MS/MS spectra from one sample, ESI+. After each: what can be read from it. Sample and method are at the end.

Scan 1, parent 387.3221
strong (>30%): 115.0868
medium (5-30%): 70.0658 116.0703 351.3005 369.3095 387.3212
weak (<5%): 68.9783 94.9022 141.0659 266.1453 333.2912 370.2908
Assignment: [M+H]+ of C21H42N2O4; a weak lead is 3-hydroxyhexadecanoyl ornithine, CCCCCCCCCCCCCC(O)CC(=O)NC(CCCN)C(=O)O or something close to it. Likely class: Carboxylic acids and derivatives. Observed at 275 s.
Fragment ions: m/z 70.0658 C4H8N+; m/z 115.0868 C5H11N2O+; m/z 116.0703 C5H10NO2+; m/z 351.3005 C21H39N2O2+; m/z 387.3212 C21H43N2O4+ (precursor)
Structure candidates for C21H42N2O4 [M+H]+, most likely first: 3-hydroxyhexadecanoyl ornithine, CCCCCCCCCCCCCC(O)CC(=O)NC(CCCN)C(=O)O: 0.56; not listed: 0.44

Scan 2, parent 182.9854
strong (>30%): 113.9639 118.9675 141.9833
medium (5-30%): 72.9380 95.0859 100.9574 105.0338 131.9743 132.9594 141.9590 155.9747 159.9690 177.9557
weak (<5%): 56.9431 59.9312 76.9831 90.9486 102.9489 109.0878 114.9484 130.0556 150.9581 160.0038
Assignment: Reads as inorganic or metal-containing ion. Observed at 303 s.

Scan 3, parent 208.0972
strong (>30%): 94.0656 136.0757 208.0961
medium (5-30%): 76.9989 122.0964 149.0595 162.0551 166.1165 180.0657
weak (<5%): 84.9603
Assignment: [M+H]+ of C11H13NO3; best candidate, uncertain: ethyl 4-acetamidobenzoate, CCOC(=O)c1ccc(NC(C)=O)cc1. Likely class: Benzene and substituted derivatives. Observed at 206 s.
Fragment ions: m/z 94.0656 C6H8N+; m/z 122.0964 C8H12N+; m/z 136.0757 C8H10NO+; m/z 149.0595 C9H9O2+; m/z 162.0551 C9H8NO2+; m/z 180.0657 C9H10NO3+; m/z 208.0961 C11H14NO3+ (precursor)
Structure candidates for C11H13NO3 [M+H]+, most likely first: ethyl 4-acetamidobenzoate, CCOC(=O)c1ccc(NC(C)=O)cc1: 0.69; not listed: 0.31

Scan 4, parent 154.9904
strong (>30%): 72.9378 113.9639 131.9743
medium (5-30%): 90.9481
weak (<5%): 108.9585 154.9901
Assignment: Reads as inorganic or metal-containing ion. Observed at 271 s.

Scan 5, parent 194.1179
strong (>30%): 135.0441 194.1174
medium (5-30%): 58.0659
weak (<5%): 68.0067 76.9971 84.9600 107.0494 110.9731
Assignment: [M]+ of C11H16NO2; best candidate, uncertain: (4-carboxyphenyl)methyl-trimethylazanium, C[N+](C)(C)Cc1ccc(C(=O)O)cc1. Observed at 204 s.
Fragment ions: m/z 58.0659 C3H8N+; m/z 107.0494 C7H7O+; m/z 135.0441 C8H7O2+; m/z 194.1174 C11H16NO2+ (precursor)
Structure candidates for C11H16NO2 [M]+, most likely first: (4-carboxyphenyl)methyl-trimethylazanium, C[N+](C)(C)Cc1ccc(C(=O)O)cc1: 0.58; (3-carboxyphenyl)methyl-trimethylazanium, C[N+](C)(C)Cc1cccc(C(=O)O)c1: 0.06; not listed: 0.36

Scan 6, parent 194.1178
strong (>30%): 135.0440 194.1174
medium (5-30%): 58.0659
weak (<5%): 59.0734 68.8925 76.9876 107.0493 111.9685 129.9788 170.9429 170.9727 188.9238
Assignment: [M]+ of C11H16NO2; best candidate, uncertain: (4-carboxyphenyl)methyl-trimethylazanium, C[N+](C)(C)Cc1ccc(C(=O)O)cc1. Observed at 251 s.
Fragment ions: m/z 58.0659 C3H8N+; m/z 107.0493 C7H7O+; m/z 135.0440 C8H7O2+; m/z 194.1174 C11H16NO2+ (precursor)
Structure candidates for C11H16NO2 [M]+, most likely first: (4-carboxyphenyl)methyl-trimethylazanium, C[N+](C)(C)Cc1ccc(C(=O)O)cc1: 0.58; (3-carboxyphenyl)methyl-trimethylazanium, C[N+](C)(C)Cc1cccc(C(=O)O)c1: 0.06; not listed: 0.36

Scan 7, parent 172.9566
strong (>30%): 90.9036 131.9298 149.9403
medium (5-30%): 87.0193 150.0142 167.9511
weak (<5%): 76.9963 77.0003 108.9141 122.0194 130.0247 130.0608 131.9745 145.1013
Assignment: Reads as inorganic or metal-containing ion. Observed at 275 s.

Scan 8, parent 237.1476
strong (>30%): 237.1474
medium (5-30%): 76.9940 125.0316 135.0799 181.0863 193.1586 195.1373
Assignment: Ion formula probably C14H21O3+. A better scan would help confirm this. Observed at 244 s.
Fragment ions: m/z 135.0799 C9H11O+; m/z 181.0863 C10H13O3+; m/z 193.1586 C13H21O+; m/z 195.1373 C12H19O2+; m/z 237.1474 C14H21O3+ (precursor)

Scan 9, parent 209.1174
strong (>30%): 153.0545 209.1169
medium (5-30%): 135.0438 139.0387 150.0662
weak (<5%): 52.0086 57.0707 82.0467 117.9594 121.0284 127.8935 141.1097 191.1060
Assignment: Ion C12H17O3+, likely [M+H]+ of C12H16O3; structure open. Observed at 233 s.
Fragment ions: m/z 57.0707 C4H9+; m/z 121.0284 C7H5O2+; m/z 135.0438 C8H7O2+; m/z 139.0387 C7H7O3+; m/z 153.0545 C8H9O3+; m/z 191.1060 C12H15O2+; m/z 209.1169 C12H17O3+ (precursor)

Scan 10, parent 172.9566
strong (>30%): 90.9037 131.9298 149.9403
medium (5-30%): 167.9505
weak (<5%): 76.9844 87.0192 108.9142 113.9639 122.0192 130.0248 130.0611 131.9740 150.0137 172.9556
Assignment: Reads as inorganic or metal-containing ion. Observed at 299 s.

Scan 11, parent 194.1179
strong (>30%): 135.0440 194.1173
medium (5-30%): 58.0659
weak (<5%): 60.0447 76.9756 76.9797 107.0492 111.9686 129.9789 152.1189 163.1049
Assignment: [M]+ of C11H16NO2; best candidate, uncertain: (4-carboxyphenyl)methyl-trimethylazanium, C[N+](C)(C)Cc1ccc(C(=O)O)cc1. Observed at 313 s.
Fragment ions: m/z 58.0659 C3H8N+; m/z 107.0492 C7H7O+; m/z 135.0440 C8H7O2+; m/z 194.1173 C11H16NO2+ (precursor)
Structure candidates for C11H16NO2 [M]+, most likely first: (4-carboxyphenyl)methyl-trimethylazanium, C[N+](C)(C)Cc1ccc(C(=O)O)cc1: 0.58; (3-carboxyphenyl)methyl-trimethylazanium, C[N+](C)(C)Cc1cccc(C(=O)O)c1: 0.06; not listed: 0.36

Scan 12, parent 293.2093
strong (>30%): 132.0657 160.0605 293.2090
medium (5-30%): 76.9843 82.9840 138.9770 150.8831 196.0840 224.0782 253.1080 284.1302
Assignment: Ion formula probably C16H30NaO3+. Another ion of the same compound would help confirm this. Some main peaks are unassigned, so the spectrum may be mixed. Observed at 316 s.

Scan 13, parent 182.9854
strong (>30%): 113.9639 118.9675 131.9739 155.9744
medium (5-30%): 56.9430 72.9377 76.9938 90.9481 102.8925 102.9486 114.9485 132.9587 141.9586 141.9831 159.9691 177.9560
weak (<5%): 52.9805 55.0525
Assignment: Reads as inorganic or metal-containing ion. Observed at 253 s.

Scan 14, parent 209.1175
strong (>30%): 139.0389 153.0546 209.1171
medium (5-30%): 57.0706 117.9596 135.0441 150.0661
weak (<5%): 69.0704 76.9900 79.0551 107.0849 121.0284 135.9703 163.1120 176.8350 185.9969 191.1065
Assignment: Ion C12H17O3+, likely [M+H]+ of C12H16O3; structure open. Observed at 266 s.
Fragment ions: m/z 57.0706 C4H9+; m/z 121.0284 C7H5O2+; m/z 135.0441 C8H7O2+; m/z 139.0389 C7H7O3+; m/z 153.0546 C8H9O3+; m/z 209.1171 C12H17O3+ (precursor)

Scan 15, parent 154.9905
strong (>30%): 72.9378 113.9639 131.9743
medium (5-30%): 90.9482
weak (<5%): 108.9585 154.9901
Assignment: Reads as inorganic or metal-containing ion. Observed at 225 s.

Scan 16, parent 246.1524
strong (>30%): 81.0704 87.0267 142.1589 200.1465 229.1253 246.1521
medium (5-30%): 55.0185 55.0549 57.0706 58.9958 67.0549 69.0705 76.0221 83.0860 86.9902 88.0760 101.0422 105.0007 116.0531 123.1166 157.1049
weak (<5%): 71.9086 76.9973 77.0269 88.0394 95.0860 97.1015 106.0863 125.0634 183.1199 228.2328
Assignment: [M+H]+ of C12H23NO2S, probably 2-octyl-1,3-thiazolidine-4-carboxylic acid, CCCCCCCCC1NC(C(=O)O)CS1. Likely class: Carboxylic acids and derivatives. Observed at 228 s.
Fragment ions: m/z 55.0185 C3H3O+; m/z 55.0549 C4H7+; m/z 57.0706 C4H9+ (piece *CCCC); m/z 58.9958 C2H3S+; m/z 67.0549 C5H7+; m/z 69.0705 C5H9+; m/z 76.0221 C2H6NS+; m/z 81.0704 C6H9+; m/z 83.0860 C6H11+; m/z 86.9902 C3H3OS+; m/z 87.0267 C4H7S+; m/z 88.0760 C4H10NO+; m/z 97.1015 C7H13+; m/z 101.0422 C5H9S+; m/z 105.0007 C3H5O2S+; m/z 106.0863 C4H12NO2+; m/z 116.0531 C5H10NS+; m/z 123.1166 C9H15+; m/z 142.1589 C9H20N+; m/z 157.1049 C9H17S+; m/z 183.1199 C11H19S+; m/z 200.1465 C11H22NS+; m/z 229.1253 C12H21O2S+; m/z 246.1521 C12H24NO2S+ (precursor)
Structure candidates for C12H23NO2S [M+H]+, most likely first: 2-octyl-1,3-thiazolidine-4-carboxylic acid, CCCCCCCCC1NC(C(=O)O)CS1: 0.70; not listed: 0.30

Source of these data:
Organism: Homo sapiens
MS platform: Q Exactive
Extract: methanol-water (1:1)
Treatment: anti-inflammatory diet
Clinical group: rheumatoid arthritis
Time: visit T2
Method: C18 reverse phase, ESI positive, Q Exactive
Material: blood plasma
Project: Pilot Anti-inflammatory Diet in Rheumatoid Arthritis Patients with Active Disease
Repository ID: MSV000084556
